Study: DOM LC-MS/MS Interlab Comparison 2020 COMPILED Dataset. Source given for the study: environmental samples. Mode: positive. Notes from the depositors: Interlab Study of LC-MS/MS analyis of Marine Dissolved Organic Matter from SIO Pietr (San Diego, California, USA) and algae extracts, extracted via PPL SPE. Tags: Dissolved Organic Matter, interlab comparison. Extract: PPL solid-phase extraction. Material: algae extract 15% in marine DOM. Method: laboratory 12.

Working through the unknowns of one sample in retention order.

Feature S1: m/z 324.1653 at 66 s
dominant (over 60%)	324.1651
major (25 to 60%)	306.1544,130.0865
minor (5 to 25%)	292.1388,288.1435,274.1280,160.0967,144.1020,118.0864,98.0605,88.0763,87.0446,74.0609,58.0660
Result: C13H26NO8+; most likely C13H25NO8 as [M+H]+. No structure assigned.

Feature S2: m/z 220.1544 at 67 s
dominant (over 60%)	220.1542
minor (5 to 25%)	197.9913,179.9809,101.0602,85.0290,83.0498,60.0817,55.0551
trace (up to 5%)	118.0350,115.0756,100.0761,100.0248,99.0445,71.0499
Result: Best ion formula, uncertain: C10H22NO4+.

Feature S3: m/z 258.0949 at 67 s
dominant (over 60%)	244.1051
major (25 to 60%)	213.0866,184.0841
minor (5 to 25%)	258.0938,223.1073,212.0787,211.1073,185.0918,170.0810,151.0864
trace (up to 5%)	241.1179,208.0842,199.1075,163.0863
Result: Best ion formula, uncertain: C9H17NNaO6+. Another ion of the same compound would help confirm this. Much of the strong signal is not assigned to this ion.

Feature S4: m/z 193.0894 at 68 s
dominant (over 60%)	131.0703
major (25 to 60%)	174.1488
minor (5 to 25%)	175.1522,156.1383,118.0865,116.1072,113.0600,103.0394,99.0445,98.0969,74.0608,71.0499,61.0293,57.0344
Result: C8H17O3S+; most likely C8H17O3S as [M]+. No structure assigned.

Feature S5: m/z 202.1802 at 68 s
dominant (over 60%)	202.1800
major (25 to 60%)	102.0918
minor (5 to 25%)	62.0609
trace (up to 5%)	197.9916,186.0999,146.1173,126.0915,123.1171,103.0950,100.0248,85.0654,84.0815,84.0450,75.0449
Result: Likely 4-Hydroxy-1-(2-hydroxyethyl)-2,2,6,6-tetramethylpiperidine, CC1(C)CC(O)CC(C)(C)N1CCO (C11H23NO2, [M+H]+). Likely class: Piperidines.
Ranked candidates for C11H23NO2 [M+H]+: 4-Hydroxy-1-(2-hydroxyethyl)-2,2,6,6-tetramethylpiperidine, CC1(C)CC(O)CC(C)(C)N1CCO (76%); 1-(2-hydroxyethyl)-2,2,5,6-tetramethylpiperidin-4-ol, CC1C(O)CC(C)(C)N(CCO)C1C (4%); 1-(2-hydroxyethyl)-2,2,5,5-tetramethylpiperidin-4-ol, CC1(C)CN(CCO)C(C)(C)CC1O (4%); none of these (16%)

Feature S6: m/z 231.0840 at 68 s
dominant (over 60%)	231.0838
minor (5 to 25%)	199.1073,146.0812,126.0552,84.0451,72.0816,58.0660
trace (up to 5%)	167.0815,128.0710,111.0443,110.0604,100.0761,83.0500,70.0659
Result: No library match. No formula scored well. Small ions: 128.0710 C6H10NO2+, 126.0552 C6H8NO2+, 110.0604 C6H8NO+, 100.0761 C5H10NO+, 84.0451 C4H6NO+.

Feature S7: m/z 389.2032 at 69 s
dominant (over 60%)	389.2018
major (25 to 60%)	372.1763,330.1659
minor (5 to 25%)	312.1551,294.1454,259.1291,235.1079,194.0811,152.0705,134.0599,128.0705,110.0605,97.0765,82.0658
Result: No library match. No formula scored well. Small ions: 110.0605 C6H8NO+, 97.0765 C5H9N2+, 82.0658 C5H8N+.

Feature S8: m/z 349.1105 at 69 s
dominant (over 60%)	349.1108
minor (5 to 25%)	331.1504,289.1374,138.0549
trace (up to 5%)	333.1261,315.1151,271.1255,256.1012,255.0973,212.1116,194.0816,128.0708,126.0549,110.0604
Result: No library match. No formula scored well. Small ions: 128.0708 C6H10NO2+, 110.0604 C6H8NO+.

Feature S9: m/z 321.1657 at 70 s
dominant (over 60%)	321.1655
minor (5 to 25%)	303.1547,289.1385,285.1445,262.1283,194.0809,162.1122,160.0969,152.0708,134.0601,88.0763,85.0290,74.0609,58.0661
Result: C13H25N2O7+; most likely C13H24N2O7 as [M+H]+. No structure assigned.

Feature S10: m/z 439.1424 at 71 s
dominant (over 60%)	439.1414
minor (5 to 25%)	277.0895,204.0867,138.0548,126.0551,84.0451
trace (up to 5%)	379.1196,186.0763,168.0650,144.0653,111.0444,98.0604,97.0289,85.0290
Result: Best ion formula, uncertain: C15H28NaO13+. A better scan would help confirm this.

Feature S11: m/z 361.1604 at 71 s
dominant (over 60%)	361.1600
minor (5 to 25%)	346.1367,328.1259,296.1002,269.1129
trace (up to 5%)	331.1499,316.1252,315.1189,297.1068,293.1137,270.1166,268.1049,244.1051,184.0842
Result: C15H25N2O8+; most likely C15H24N2O8 as [M+H]+. No structure assigned.

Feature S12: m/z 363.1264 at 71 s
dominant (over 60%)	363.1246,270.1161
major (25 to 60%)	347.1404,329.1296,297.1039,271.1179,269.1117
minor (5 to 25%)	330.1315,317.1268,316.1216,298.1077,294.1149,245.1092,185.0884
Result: Best ion formula, uncertain: C13H24NaO10+. A better scan would help confirm this.

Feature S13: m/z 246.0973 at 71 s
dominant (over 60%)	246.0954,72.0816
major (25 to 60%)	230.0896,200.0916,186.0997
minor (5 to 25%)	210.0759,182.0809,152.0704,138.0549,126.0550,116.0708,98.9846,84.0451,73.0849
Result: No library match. No formula scored well. Losses from the precursor: 2 H2O to 210.0759, CH2O2 to 200.0916. Small ions: 126.0550 C6H8NO2+, 116.0708 C5H10NO2+, 84.0451 C4H6NO+, 72.0816 C4H10N+.

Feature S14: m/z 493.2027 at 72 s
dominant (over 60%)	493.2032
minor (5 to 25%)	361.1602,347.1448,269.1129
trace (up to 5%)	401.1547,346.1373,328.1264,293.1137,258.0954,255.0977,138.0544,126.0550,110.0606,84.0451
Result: C20H33N2O12+; most likely C20H32N2O12 as [M+H]+. No structure assigned.

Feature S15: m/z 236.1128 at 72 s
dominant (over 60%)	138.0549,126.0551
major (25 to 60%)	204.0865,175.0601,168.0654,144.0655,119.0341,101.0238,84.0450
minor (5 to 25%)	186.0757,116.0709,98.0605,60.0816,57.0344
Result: [M+H]+ of C9H17NO6; a weak lead is Methyl 2-acetamido-2-deoxy-glucopyranoside, COC1OC(CO)C(O)C(O)C1NC(C)=O or something close to it. Likely class: Organooxygen compounds.

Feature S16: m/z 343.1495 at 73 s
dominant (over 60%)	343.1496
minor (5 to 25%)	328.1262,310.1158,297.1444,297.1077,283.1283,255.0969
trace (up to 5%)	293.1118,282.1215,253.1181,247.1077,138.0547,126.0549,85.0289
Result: C15H23N2O7+; most likely C15H22N2O7 as [M+H]+. No structure assigned.

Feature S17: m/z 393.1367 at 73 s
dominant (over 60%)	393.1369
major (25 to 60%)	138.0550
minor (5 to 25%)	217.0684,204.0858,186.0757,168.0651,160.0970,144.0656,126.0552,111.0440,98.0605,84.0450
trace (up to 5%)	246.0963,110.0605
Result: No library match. No formula scored well. Small ions: 160.0970 C7H14NO3+, 144.0656 C6H10NO3+, 138.0550 C7H8NO2+, 126.0552 C6H8NO2+, 84.0450 C4H6NO+.

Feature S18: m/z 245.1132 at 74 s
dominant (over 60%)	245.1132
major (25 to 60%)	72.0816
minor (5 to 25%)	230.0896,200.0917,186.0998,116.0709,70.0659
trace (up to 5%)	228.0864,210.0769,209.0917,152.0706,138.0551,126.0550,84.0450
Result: C10H17N2O5+; most likely C10H16N2O5 as [M+H]+. No structure assigned.
Ranked candidates for C10H16N2O5 [M+H]+: Palythine, COC1=C(N)CC(O)(CO)CC1=NCC(=O)O (27%); none of these (73%)

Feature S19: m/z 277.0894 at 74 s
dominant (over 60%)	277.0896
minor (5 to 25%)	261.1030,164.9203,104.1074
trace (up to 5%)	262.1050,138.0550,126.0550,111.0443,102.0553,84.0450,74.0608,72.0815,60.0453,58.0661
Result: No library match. No formula scored well. Small ions: 126.0550 C6H8NO2+, 102.0553 C4H8NO2+, 84.0450 C4H6NO+, 74.0608 C3H8NO+, 72.0815 C4H10N+.

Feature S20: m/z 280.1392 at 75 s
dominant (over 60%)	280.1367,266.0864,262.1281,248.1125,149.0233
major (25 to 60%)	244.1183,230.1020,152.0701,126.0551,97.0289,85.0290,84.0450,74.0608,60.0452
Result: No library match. No formula scored well. Losses from the precursor: CH4O to 248.1125, 2 H2O to 244.1183. Small ions: 85.0290 C4H5O2+, 84.0450 C4H6NO+, 74.0608 C3H8NO+.

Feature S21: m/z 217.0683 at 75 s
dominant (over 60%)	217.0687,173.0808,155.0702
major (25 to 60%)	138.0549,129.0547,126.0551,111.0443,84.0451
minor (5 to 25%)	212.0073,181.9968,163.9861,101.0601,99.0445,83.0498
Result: Best ion formula, uncertain: C7H14NaO6+. This spectrum alone may not be enough to confirm it.

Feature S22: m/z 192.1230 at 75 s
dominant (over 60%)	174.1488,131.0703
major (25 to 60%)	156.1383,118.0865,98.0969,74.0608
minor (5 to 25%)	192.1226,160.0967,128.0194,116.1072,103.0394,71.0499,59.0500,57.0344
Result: C8H18NO4+; most likely C8H17NO4 as [M+H]+. No structure assigned.

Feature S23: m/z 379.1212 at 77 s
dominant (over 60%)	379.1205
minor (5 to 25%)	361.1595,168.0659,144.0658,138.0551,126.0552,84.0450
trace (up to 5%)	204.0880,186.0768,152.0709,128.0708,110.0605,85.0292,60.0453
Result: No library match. No formula scored well. Small ions: 168.0659 C8H10NO3+, 144.0658 C6H10NO3+, 138.0551 C7H8NO2+, 126.0552 C6H8NO2+, 84.0450 C4H6NO+.

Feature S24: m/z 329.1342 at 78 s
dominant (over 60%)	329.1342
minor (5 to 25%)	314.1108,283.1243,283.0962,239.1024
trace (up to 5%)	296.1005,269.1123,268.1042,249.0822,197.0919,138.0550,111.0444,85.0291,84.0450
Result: The ion is C14H21N2O7+. Likely class: Carboxylic acids and derivatives. A better scan would help confirm this.

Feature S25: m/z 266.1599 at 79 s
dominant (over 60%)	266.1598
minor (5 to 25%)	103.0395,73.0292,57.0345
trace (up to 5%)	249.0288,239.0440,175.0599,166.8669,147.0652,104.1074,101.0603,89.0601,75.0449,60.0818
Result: Best ion formula, uncertain: C11H24NO6+. A better scan would help confirm this.
Ranked candidates for C11H24NO6 [M]+: C[N+](C)(C)CCOC1OC(CO)C(O)C(O)C1O (19%); C[N+](C)(C)CCOCC1OC(O)C(O)C(O)C1O (3%); none of these (78%)

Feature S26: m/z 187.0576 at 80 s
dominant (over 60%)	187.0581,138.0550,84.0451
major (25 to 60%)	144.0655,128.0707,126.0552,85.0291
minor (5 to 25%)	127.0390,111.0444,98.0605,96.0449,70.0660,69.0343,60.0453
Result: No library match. No formula scored well. Small ions: 96.0449 C5H6NO+.

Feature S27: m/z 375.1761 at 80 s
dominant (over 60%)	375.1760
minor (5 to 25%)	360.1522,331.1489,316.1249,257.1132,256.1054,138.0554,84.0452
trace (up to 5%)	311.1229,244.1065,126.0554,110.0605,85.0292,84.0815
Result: C16H27N2O8+; most likely C16H26N2O8 as [M+H]+. No structure assigned. A better scan would help confirm this.

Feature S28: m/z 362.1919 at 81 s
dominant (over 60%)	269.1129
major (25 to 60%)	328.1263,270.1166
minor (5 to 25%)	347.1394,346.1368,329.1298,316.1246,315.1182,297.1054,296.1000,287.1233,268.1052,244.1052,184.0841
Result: Probably not a sample metabolite as such: calcium adduct ion, CaC15H34N2O3S+.

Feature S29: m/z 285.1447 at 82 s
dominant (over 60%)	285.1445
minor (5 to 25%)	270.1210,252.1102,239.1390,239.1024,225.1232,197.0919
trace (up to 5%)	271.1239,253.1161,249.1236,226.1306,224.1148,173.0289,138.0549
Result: Likely Palythene, CC=CNC1=C(OC)C(=NCC(=O)O)CC(O)(CO)C1 (C13H20N2O5, [M+H]+).
Ranked candidates for C13H20N2O5 [M+H]+: Palythene, CC=CNC1=C(OC)C(=NCC(=O)O)CC(O)(CO)C1 (74%); none of these (26%)
